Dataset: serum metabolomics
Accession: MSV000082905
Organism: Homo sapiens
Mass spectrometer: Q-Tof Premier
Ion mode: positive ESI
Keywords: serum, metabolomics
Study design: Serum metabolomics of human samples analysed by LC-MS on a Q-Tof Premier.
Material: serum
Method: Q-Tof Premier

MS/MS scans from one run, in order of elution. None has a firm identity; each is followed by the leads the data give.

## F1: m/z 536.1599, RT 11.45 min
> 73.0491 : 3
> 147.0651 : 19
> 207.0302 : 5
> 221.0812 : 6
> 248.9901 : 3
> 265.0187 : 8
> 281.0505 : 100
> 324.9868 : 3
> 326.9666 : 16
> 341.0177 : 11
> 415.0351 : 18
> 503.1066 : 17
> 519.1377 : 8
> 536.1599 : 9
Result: Reads as siloxane background ion.

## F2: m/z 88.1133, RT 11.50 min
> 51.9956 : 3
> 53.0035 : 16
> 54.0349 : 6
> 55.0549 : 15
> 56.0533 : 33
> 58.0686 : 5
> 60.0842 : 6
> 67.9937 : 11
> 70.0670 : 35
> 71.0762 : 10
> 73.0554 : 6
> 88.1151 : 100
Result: Not annotated.

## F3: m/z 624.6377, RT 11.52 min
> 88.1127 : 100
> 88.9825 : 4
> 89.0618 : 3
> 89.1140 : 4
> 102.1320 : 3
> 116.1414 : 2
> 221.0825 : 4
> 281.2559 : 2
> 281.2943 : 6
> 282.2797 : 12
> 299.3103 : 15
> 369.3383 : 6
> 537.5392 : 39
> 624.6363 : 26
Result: By mass alone: 88.1127 C5H14N+. Candidate ion formulas, none certain: C44H82N+ (42% of fragment height).

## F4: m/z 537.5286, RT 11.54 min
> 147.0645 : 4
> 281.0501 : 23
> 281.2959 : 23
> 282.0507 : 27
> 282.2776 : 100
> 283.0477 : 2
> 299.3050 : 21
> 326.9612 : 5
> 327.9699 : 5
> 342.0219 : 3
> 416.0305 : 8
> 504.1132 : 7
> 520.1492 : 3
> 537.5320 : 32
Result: Ion formula C34H69N2O2+; adduct and structure open. This scan alone may not settle the call.

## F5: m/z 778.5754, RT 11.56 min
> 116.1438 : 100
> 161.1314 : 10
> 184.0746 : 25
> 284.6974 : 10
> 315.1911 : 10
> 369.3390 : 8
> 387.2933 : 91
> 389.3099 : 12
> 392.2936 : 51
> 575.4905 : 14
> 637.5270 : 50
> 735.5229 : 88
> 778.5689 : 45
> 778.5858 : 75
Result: By mass alone: 116.1438 C7H18N+. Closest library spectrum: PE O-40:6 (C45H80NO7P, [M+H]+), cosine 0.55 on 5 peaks; too weak to name it.

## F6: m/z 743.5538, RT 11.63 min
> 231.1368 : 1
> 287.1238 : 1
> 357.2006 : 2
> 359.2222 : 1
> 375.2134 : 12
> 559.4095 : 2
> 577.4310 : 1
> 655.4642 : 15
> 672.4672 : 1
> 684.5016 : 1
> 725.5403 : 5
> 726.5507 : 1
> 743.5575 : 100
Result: Best ion formula, uncertain: C47H76NaO5+. Another ion of the same compound would help confirm this.

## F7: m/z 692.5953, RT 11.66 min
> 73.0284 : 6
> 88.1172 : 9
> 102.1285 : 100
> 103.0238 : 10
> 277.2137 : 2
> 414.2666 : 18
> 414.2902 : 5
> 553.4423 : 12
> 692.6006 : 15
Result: By mass alone: 102.1285 C6H16N+, 73.0284 C3H5O2+.

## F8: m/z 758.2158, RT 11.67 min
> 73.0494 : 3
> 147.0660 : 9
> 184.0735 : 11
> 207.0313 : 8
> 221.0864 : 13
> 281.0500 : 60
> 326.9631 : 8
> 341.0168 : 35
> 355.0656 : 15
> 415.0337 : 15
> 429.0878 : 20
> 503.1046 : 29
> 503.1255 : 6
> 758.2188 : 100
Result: Reads as siloxane background ion.
